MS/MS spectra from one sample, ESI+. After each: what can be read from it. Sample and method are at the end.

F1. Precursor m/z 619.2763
159.840:3 261.086:12[C13H13N2O4+] 313.082:5[C16H13N2O5+] 334.234:3 398.170:5 406.174:4 408.191:13[C23H26N3O4+] 434.170:10[C24H24N3O5+] 452.181:100[C24H26N3O6+] 482.191:82[C25H28N3O7+] 589.267:21[C32H37N4O7+ loss of CH2O] 619.276:76[precursor]
-> Likely formula C33H38N4O8 ([M+H]+, ion C33H39N4O8+). Retention 5.3 min.

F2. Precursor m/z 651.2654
51.958:3 70.924:4 82.909:5 122.096:63[C8H12N+] 124.112:6[C8H14N+] 235.107:100[C12H15N2O3+] 253.118:6[C12H17N2O4+] 276.330:5 287.104:6 303.132:9 305.113:36[C15H17N2O5+] 307.128:13 317.083:6 334.910:7 334.943:9 334.978:6 410.206:27 428.217:17[C23H30N3O5+] 430.159:21[C18H26N2O10+•] 438.202:81[C24H28N3O5+] 454.198:11[C24H28N3O6+] 456.212:14[C24H30N3O6+] 464.178:9 482.190:6 488.202:25[C24H30N3O8+] 605.257:10 623.272:9[C32H39N4O9+ loss of CO] 633.256:26[C33H37N4O9+ loss of H2O] 651.264:33[precursor]
-> Likely formula C33H38N4O10 ([M+H]+, ion C33H39N4O10+). This scan alone may not settle the call. Retention 5.3 min.

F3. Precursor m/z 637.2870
122.097:3 164.070:19[C9H10NO2+] 206.081:7[C11H12NO3+] 235.108:2 263.102:9[C13H15N2O4+] 287.102:7 289.081:3 305.113:100[C15H17N2O5+] 398.169:3 408.190:3 426.202:51[C23H28N3O5+] 444.213:30[C23H30N3O6+] 450.164:3 452.181:14[C24H26N3O6+] 468.175:7 470.192:7[C24H28N3O7+] 474.225:5 589.265:13[C32H37N4O7+ loss of CH4O2] 607.276:9[C32H39N4O8+ loss of CH2O] 619.279:3
-> Likely formula C33H40N4O9 ([M+H]+, ion C33H41N4O9+). This scan alone may not settle the call. Retention 5.3 min.

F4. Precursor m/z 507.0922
55.065:2 73.094:2 82.919:2 98.114:2 112.941:2 142.983:2[CH3O8+] 185.917:2 303.051:4 311.055:22[C17H11O6+] 334.849:4 334.884:6 334.920:3 337.033:7 345.060:3[C17H13O8+] 355.045:18[C18H11O8+] 367.044:6 445.497:2 461.088:6[C25H17O9+ loss of CH2O2] 489.081:30[C26H17O10+ loss of H2O] 507.092:100[precursor]
-> Likely formula C26H18O11 ([M+H]+, ion C26H19O11+). Retention 5.3 min.

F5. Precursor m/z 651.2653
69.037:4 122.096:97[C8H12N+] 124.112:11[C8H14N+] 158.081:5[C7H12NO3+] 161.144:6 176.107:10[C11H14NO+] 204.101:7 235.107:100[C12H15N2O3+] 287.054:10 291.134:6[C15H19N2O4+] 305.113:37[C15H17N2O5+] 307.128:14[C15H19N2O5+] 317.086:7[C13H17O9+] 392.193:8 410.206:36[C20H30N2O7+•] 428.217:25[C23H30N3O5+] 430.160:22[C21H24N3O7+] 438.202:90[C24H28N3O5+] 438.261:6 451.391:6 454.198:12[C24H28N3O6+] 456.213:19[C24H30N3O6+] 464.181:8[C25H26N3O6+] 482.191:11[C25H28N3O7+] 488.204:40 514.184:5 517.064:6 605.253:7 623.270:10[C32H39N4O9+ loss of CO] 630.860:6 633.253:31 651.266:39[precursor]
-> Likely formula C33H38N4O10 ([M+H]+, ion C33H39N4O10+). This scan alone may not settle the call. Retention 5.3 min.

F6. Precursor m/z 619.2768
76.032:2 261.087:21[C13H13N2O4+] 279.071:2 301.117:8 313.081:5 398.173:7 406.178:4 408.191:16[C23H26N3O4+] 424.190:3 426.203:4[C23H28N3O5+] 434.169:15[C21H26N2O8+•] 450.165:5[C24H24N3O6+] 452.181:100[C24H26N3O6+] 456.217:4 482.191:85[C25H28N3O7+] 543.254:4 573.818:3 589.265:21[C32H37N4O7+ loss of CH2O] 619.277:36[precursor]
-> Likely formula C33H38N4O8 ([M+H]+, ion C33H39N4O8+). Retention 5.3 min.

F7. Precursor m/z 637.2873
72.067:4 112.917:4 122.097:14[C8H12N+] 127.039:6[C6H7O3+] 150.132:5 164.070:27[C9H10NO2+] 206.081:46[C11H12NO3+] 211.936:5 235.108:11[C12H15N2O3+] 261.086:12 263.102:35[C13H15N2O4+] 287.103:10[C15H15N2O4+] 289.081:7[C14H13N2O5+] 291.188:5 305.081:7[C19H13O4+] 305.113:100[C15H17N2O5+] 307.128:8[C15H19N2O5+] 398.171:17[C21H24N3O5+] 426.157:8 426.203:83[C23H28N3O5+] 438.203:11[C24H28N3O5+] 439.488:6 444.213:31[C23H30N3O6+] 450.166:13[C24H24N3O6+] 452.180:40[C21H28N2O9+•] 454.197:6[C24H28N3O6+] 456.215:9 465.312:5 468.176:36[C24H26N3O7+] 470.190:15 474.224:13[C24H32N3O7+] 482.193:10[C25H28N3O7+] 553.014:6 589.264:45[C32H37N4O7+ loss of CH4O2] 607.276:19[C32H39N4O8+ loss of CH2O] 619.272:10
-> Likely formula C33H40N4O9 ([M+H]+, ion C33H41N4O9+). This scan alone may not settle the call. Retention 5.3 min.

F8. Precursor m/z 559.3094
221.045:3[C11H9O5+] 272.956:2 273.172:2 335.255:8[C19H36NaO3+] 397.256:39[C20H38NaO6+] 479.213:2 497.308:4[C25H46NaO8+ loss of CH2O3] 541.297:15[C26H46NaO10+ loss of H2O] 559.308:100[precursor]
-> Ion formula probably C26H48NaO11+. Retention 5.3 min.

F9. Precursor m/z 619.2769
261.087:15[C13H13N2O4+] 285.124:3 301.118:3 313.080:2 398.170:5 408.191:12[C23H26N3O4+] 426.200:3 434.168:7 452.181:91[C24H26N3O6+] 456.211:4 482.192:100[C25H28N3O7+] 571.252:3 589.265:14[C32H37N4O7+ loss of CH2O] 619.275:25[precursor]
-> Likely formula C33H38N4O8 ([M+H]+, ion C33H39N4O8+). Retention 5.3 min.

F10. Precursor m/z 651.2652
67.906:5 109.964:5 111.979:6 122.096:100[C8H12N+] 124.112:14[C8H14N+] 125.104:5 152.070:6[C8H10NO2+] 179.211:7 235.107:95[C12H15N2O3+] 261.087:7[C13H13N2O4+] 271.061:8 277.083:6 287.102:8[C15H15N2O4+] 289.116:6 291.133:9[C15H19N2O4+] 304.701:6 305.112:33 307.129:11[C15H19N2O5+] 317.082:7 357.203:6[C17H29N2O6+] 392.194:6 410.207:37[C23H28N3O4+] 412.148:7 428.219:33[C23H30N3O5+] 430.161:21[C21H24N3O7+] 438.201:84[C24H28N3O5+] 454.197:9[C24H28N3O6+] 456.211:20[C21H32N2O9+•] 488.202:18[C24H30N3O8+] 514.183:12[C25H28N3O9+] 605.259:7[C32H37N4O8+ loss of CH2O2] 623.269:11 633.253:25 651.274:23
-> Likely formula C33H38N4O10 ([M+H]+, ion C33H39N4O10+). This scan alone may not settle the call. Retention 5.3 min.

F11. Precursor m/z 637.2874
116.158:5 122.097:11[C8H12N+] 150.823:4 164.070:17[C9H10NO2+] 206.081:24[C11H12NO3+] 235.107:20[C12H15N2O3+] 263.103:17[C13H15N2O4+] 287.102:7 305.113:100[C15H17N2O5+] 326.148:4 378.045:5 398.169:22[C18H26N2O8+•] 408.189:5 426.204:69[C25H30O6+•] 444.214:19[C23H30N3O6+] 450.164:7 452.181:21[C24H26N3O6+] 456.212:25[C24H30N3O6+] 468.175:39 470.192:10[C24H28N3O7+] 474.227:12[C29H32NO5+] 482.193:5[C25H28N3O7+] 500.199:7 589.262:29 607.276:9[C32H39N4O8+ loss of CH2O] 619.277:18[C33H39N4O8+ loss of H2O] 637.288:14[precursor]
-> Likely formula C33H40N4O9 ([M+H]+, ion C33H41N4O9+). Likely class: Tetrapyrroles and derivatives. This scan alone may not settle the call. Retention 5.3 min.

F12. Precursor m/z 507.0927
135.044:4 139.039:3 285.038:4 297.039:10[C16H9O6+] 309.039:7[C17H9O6+] 311.054:6 337.034:100 355.045:7[C18H11O8+] 367.047:3 379.043:2 417.059:3 419.075:5[C23H15O8+ loss of C3H4O3] 429.060:15[C24H13O8+ loss of C2H6O3] 443.076:3 445.055:12[C24H13O9+ loss of C2H6O2] 447.071:18[C24H15O9+ loss of C2H4O2] 489.081:12[C26H17O10+ loss of H2O] 507.091:23[precursor]
-> Likely formula C26H18O11 ([M+H]+, ion C26H19O11+). Retention 5.3 min.

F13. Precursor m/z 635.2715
122.096:2 305.113:2 315.122:2 317.083:3 333.130:2 339.121:2 345.133:3 357.134:4 399.142:5 406.139:5[C22H20N3O5+] 407.121:11[C19H21NO9+•] 423.140:5[C19H23N2O9+] 424.150:100[C22H22N3O6+] 448.154:2 466.161:66[C24H24N3O7+] 468.177:7[C24H26N3O7+] 473.270:4 559.255:5[C31H35N4O6+ loss of C2H4O3] 587.250:15[C32H35N4O7+ loss of CH4O2] 605.259:25[C32H37N4O8+ loss of CH2O] 617.256:3
-> Ion formula probably C33H39N4O9+. This scan alone may not settle the call. Retention 5.3 min.

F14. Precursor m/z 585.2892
151.980:3 221.114:15[C11H18NaO3+] 304.767:3 334.936:6 334.972:7 387.162:5[C16H28NaO9+] 423.235:81[C21H36NaO7+] 466.092:3 585.285:100[precursor]
-> Likely formula C27H46O12 ([M+Na]+, ion C27H46NaO12+). This scan alone may not settle the call. Retention 5.3 min.

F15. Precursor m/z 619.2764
60.016:4 164.070:6[C9H10NO2+] 192.986:5 261.086:31[C13H13N2O4+] 301.119:13[C16H17N2O4+] 398.173:10 408.192:7[C23H26N3O4+] 434.169:24[C21H26N2O8+•] 452.181:100[C24H26N3O6+] 482.191:100[C25H28N3O7+] 549.247:5 589.265:20[C32H37N4O7+ loss of CH2O] 619.275:61[precursor]
-> Likely formula C33H38N4O8 ([M+H]+, ion C33H39N4O8+). Retention 5.3 min.

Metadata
Sample origin: Dryopteris
Acquired on: Orbitrap Fusion
Sample: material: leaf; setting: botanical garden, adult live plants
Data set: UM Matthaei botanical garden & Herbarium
Keywords: Plant peptides
